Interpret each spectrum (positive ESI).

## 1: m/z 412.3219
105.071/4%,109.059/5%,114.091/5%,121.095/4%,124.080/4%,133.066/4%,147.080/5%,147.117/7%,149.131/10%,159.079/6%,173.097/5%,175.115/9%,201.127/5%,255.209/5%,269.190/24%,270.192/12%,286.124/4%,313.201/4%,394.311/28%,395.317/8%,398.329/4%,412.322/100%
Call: Composition C27H42NO2+; not identified further. It comes off at 4.5 min.

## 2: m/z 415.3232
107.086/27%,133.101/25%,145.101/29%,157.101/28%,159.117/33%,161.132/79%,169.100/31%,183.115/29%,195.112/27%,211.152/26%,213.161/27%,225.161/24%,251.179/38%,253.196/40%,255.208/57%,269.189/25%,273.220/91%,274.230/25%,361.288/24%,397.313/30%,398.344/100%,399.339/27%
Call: Tentative composition C27H43O3+. It comes off at 4.4 min.

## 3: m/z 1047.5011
127.041/2%,141.054/2%,145.051/5%,163.060/8% C6H11O5+,183.136/2%,229.158/3%,295.103/7% C11H19O9+,297.221/4% C21H29O+,303.192/2%,315.232/16% C21H31O2+,316.234/5%,325.111/5%,393.280/3%,411.288/13% C27H39O3+,412.295/7%,429.300/100% C27H41O4+,430.302/25%,431.304/5%,477.286/2%,573.343/4%,591.353/21% C33H51O9+,592.359/7%
Call: Likely formula C50H78O23 ([M+H]+, ion C50H79O23+). This scan alone may not settle the call. Confidence 0.84. It comes off at 4.5 min.
Possible structures for C50H78O23 [M+H]+ (probability): 0.30 CC1CCC2(OC1)OC1CC3C4CCC5CC(OC6OC(CO)C(OC7OC(CO)C(O)C(OC8OCC(O)C(O)C8O)C7OC7OC(CO)C(O)C(O)C7O)C(O)C6O)CCC5(C)C4=CC(=O)C3(C)C1C2C | 0.70 something else

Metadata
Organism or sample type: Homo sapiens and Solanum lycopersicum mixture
MS platform: maXis
Preparation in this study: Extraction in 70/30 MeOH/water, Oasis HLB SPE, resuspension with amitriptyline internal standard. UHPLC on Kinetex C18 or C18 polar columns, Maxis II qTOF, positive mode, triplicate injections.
Extract: 70/30 methanol/water, SPE Oasis HLB
Serum percent: 0
Material: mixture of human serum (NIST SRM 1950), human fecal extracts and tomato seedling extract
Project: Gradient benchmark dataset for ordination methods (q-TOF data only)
